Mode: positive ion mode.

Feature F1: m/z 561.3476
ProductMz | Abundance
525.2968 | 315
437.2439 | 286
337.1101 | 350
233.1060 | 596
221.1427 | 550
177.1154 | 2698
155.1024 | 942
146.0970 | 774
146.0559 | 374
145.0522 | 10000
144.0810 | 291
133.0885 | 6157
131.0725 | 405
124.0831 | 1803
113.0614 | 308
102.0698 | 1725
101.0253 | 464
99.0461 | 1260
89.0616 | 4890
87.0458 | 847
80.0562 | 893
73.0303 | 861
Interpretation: Low-mass fragments fit 99.0461 C5H7O2+, 89.0616 C4H9O2+, 87.0458 C4H7O2+, 73.0303 C3H5O2+. Commonly read as 89.0616 (polyethylene glycol unit), though other structures fit. No formula scored well. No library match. RT 250 s.

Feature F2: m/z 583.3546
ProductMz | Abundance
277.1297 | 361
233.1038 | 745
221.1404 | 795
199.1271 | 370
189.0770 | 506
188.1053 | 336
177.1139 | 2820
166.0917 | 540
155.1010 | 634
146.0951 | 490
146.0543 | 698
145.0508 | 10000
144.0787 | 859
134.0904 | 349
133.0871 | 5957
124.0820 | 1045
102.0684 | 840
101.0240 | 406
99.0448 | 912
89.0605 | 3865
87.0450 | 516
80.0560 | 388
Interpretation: Low-mass fragments fit 89.0605 C4H9O2+, 87.0450 C4H7O2+. Commonly read as 89.0605 (polyethylene glycol unit), though other structures fit. No formula scored well. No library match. RT 250 s.

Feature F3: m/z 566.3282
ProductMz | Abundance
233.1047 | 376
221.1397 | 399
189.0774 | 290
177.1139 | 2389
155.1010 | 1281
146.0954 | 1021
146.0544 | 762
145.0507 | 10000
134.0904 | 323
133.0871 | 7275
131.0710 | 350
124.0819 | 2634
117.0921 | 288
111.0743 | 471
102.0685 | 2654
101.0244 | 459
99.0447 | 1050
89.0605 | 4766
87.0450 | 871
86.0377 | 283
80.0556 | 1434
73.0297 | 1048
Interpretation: Low-mass fragments fit 89.0605 C4H9O2+, 87.0450 C4H7O2+, 73.0297 C3H5O2+. Commonly read as 89.0605 (polyethylene glycol unit), though other structures fit. No formula scored well. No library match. RT 250 s.

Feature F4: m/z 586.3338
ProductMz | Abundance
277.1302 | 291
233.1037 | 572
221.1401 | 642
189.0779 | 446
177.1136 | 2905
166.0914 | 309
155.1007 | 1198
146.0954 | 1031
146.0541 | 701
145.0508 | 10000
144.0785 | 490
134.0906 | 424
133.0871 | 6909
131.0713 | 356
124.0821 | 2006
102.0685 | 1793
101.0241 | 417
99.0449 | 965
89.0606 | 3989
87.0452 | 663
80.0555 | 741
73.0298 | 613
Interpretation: Low-mass fragments fit 89.0606 C4H9O2+, 87.0452 C4H7O2+, 73.0298 C3H5O2+. Commonly read as 89.0606 (polyethylene glycol unit), though other structures fit. No formula scored well. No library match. RT 251 s.

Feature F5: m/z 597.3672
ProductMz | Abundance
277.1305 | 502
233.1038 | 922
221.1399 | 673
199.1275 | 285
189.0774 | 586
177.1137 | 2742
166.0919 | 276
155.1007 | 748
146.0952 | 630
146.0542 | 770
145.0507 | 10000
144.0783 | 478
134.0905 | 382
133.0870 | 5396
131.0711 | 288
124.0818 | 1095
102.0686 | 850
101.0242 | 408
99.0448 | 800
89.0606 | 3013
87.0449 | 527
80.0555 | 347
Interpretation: Best ion formula, uncertain: C32H53O10+. RT 251 s.
Fragment ions: 87.0449 = C4H7O2+; 89.0606 = C4H9O2+; 99.0448 = C5H7O2+; 101.0242 = C4H5O3+; 133.0870 = C6H13O3+; 145.0507 = C6H9O4+; 177.1137 = C8H17O4+; 189.0774 = C8H13O5+; 221.1399 = C10H21O5+; 233.1038 = C10H17O6+; 277.1305 = C12H21O7+

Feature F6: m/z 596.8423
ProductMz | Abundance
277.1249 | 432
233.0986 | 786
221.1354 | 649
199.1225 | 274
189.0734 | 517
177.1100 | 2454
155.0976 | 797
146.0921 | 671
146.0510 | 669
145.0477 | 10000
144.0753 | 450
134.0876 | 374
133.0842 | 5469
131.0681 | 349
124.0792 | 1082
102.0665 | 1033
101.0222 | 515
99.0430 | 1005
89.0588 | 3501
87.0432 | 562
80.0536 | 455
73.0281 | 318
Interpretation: Low-mass fragments fit 146.0921 C5H12N3O2+, 89.0588 C4H9O2+, 87.0432 C4H7O2+. Commonly read as 89.0588 (polyethylene glycol unit), though other structures fit. No formula scored well. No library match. RT 252 s.

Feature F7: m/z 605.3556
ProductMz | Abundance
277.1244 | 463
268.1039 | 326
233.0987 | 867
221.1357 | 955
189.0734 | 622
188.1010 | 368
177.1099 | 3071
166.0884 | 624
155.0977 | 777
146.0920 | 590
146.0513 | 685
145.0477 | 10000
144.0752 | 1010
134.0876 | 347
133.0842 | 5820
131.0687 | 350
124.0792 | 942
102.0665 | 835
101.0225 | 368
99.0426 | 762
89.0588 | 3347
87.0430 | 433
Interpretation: Best ion formula, uncertain: C34H50N2NaO6+. This ion alone may not settle the call. RT 252 s.
Fragment ions: 87.0430 = C4H7O2+; 99.0426 = C3H8NaO2+; 145.0477 = C4H10NaO4+; 166.0884 = C9H12NO2+; 189.0734 = C6H14NaO5+

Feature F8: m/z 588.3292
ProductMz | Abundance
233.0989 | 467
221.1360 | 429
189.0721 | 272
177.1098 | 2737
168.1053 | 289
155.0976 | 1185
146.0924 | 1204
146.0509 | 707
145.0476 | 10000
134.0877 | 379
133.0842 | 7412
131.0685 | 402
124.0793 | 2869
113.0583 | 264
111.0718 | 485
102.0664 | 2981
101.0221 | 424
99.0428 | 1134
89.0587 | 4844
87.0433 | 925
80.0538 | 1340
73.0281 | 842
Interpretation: Low-mass fragments fit 89.0587 C4H9O2+, 87.0433 C4H7O2+, 73.0281 C3H5O2+. Commonly read as 89.0587 (polyethylene glycol unit), though other structures fit. No formula scored well. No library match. RT 252 s.

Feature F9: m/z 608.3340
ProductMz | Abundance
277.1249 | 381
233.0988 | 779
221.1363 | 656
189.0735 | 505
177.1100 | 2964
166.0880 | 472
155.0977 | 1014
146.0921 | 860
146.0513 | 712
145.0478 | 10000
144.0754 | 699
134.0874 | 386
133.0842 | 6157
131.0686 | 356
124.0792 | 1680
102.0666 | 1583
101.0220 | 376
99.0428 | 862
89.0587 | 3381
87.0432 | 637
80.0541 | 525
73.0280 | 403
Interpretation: Low-mass fragments fit 146.0921 C5H12N3O2+, 89.0587 C4H9O2+, 87.0432 C4H7O2+. Commonly read as 89.0587 (polyethylene glycol unit), though other structures fit. No formula scored well. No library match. RT 252 s.

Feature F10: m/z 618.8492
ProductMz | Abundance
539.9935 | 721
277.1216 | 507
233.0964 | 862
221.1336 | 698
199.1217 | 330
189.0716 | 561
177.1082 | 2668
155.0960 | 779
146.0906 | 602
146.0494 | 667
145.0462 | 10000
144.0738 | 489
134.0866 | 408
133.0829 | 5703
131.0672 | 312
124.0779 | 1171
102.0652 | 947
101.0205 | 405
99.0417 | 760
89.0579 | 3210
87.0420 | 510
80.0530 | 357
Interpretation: Low-mass fragments fit 124.0779 C7H10NO+, 102.0652 C3H8N3O+. No formula scored well. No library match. RT 254 s.

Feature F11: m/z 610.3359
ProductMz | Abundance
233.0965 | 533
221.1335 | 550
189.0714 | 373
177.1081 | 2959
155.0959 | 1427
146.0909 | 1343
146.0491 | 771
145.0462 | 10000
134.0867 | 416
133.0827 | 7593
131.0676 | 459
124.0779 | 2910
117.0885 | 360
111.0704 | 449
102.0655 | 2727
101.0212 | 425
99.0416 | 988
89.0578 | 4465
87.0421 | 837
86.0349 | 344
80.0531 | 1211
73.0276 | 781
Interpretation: Low-mass fragments fit 124.0779 C7H10NO+, 102.0655 C3H8N3O+, 73.0276 C3H5O2+. No formula scored well. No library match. RT 254 s.

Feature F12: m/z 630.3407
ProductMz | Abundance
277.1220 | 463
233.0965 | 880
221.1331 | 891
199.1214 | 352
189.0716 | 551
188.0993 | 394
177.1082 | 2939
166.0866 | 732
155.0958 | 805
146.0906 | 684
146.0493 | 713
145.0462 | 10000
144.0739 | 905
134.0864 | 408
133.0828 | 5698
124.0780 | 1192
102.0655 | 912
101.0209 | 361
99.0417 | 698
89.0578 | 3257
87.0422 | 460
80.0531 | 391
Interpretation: Low-mass fragments fit 124.0780 C7H10NO+, 102.0655 C3H8N3O+. No formula scored well. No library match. RT 254 s.

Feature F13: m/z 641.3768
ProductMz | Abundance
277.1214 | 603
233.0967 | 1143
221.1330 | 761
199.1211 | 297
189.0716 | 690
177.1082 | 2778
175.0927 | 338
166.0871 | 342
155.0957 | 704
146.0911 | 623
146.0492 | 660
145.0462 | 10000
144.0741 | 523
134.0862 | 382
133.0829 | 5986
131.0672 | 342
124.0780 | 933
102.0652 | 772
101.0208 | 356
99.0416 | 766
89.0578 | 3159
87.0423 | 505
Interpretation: Low-mass fragments fit 124.0780 C7H10NO+, 102.0652 C3H8N3O+. No formula scored well. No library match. RT 254 s.

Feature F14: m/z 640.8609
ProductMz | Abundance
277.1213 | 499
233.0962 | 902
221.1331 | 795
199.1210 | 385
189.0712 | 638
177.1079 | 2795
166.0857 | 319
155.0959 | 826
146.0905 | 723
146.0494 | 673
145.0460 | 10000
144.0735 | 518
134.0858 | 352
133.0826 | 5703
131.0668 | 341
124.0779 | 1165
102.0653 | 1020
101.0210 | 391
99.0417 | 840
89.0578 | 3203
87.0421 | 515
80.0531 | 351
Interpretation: Low-mass fragments fit 124.0779 C7H10NO+, 102.0653 C3H8N3O+. No formula scored well. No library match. RT 255 s.

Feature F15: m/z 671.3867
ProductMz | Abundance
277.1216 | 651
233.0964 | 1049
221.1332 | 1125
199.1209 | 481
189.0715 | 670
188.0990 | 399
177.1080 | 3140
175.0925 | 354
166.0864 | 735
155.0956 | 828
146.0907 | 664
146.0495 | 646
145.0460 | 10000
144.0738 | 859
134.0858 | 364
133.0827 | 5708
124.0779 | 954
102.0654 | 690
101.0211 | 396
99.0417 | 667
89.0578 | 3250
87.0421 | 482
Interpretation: Low-mass fragments fit 124.0779 C7H10NO+, 102.0654 C3H8N3O+. No formula scored well. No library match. RT 257 s.

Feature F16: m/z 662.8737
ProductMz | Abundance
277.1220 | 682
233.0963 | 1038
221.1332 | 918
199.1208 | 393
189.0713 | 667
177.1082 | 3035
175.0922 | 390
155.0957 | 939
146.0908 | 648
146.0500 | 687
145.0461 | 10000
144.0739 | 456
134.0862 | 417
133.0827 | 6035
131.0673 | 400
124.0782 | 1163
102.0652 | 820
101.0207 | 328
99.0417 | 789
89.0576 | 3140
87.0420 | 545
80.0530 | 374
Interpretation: Low-mass fragments fit 124.0782 C7H10NO+, 102.0652 C3H8N3O+. No formula scored well. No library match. RT 257 s.

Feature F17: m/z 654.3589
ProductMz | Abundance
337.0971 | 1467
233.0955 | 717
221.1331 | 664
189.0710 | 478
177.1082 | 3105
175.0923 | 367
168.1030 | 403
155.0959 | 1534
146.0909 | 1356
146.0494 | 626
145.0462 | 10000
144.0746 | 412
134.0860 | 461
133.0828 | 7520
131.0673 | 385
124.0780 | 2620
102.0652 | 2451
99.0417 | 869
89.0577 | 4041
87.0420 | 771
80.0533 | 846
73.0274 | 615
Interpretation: Low-mass fragments fit 124.0780 C7H10NO+, 102.0652 C3H8N3O+, 73.0274 C3H5O2+. No formula scored well. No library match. RT 257 s.

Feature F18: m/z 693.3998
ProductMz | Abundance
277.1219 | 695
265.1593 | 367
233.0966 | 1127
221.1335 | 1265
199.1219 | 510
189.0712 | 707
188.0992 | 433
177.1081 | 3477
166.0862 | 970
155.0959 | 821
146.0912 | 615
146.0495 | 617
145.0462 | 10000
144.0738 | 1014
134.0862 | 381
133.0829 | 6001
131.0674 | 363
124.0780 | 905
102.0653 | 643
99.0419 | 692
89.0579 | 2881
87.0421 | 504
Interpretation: Low-mass fragments fit 124.0780 C7H10NO+, 102.0653 C3H8N3O+. No formula scored well. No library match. RT 259 s.

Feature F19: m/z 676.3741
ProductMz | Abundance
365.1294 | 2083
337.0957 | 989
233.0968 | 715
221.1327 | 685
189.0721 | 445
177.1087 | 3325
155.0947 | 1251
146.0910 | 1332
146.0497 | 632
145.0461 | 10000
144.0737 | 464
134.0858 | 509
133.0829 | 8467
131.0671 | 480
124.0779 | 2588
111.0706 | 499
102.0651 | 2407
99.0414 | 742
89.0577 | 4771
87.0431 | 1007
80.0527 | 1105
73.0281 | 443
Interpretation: Low-mass fragments fit 124.0779 C7H10NO+, 87.0431 C4H7O2+. No formula scored well. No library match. RT 260 s.

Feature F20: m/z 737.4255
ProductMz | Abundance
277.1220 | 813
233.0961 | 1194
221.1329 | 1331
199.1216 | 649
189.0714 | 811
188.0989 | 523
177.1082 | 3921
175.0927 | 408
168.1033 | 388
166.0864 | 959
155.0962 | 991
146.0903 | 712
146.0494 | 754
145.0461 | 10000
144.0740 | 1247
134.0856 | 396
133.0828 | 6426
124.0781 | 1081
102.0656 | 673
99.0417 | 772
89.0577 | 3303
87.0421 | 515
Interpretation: Low-mass fragments fit 124.0781 C7H10NO+, 102.0656 C3H8N3O+. No formula scored well. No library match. RT 262 s.

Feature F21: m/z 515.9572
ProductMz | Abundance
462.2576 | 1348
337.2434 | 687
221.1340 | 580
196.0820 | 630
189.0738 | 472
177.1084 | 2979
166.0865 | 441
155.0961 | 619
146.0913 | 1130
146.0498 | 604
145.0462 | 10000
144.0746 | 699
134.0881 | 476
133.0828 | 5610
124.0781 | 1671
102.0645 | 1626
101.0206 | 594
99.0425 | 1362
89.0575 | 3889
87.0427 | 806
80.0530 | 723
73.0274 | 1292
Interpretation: Low-mass fragments fit 124.0781 C7H10NO+, 73.0274 C3H5O2+. No formula scored well. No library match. RT 265 s.

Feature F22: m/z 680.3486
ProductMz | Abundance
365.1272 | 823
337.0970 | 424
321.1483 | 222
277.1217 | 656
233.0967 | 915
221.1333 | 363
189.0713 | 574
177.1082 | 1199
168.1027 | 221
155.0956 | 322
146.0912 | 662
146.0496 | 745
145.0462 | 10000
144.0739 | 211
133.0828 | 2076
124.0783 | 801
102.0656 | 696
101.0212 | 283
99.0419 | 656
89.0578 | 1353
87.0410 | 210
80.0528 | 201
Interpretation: Low-mass fragments fit 124.0783 C7H10NO+, 102.0656 C3H8N3O+. No formula scored well. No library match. RT 265 s.

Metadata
Species: Homo sapiens
Mass spectrometer: maXis
Preparation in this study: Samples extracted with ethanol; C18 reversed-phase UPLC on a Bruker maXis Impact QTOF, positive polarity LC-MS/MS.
Method: C18 RP-UPLC maXis Impact positive mode
Material: feces
Clinical group: healthy late preterm infant
Tags: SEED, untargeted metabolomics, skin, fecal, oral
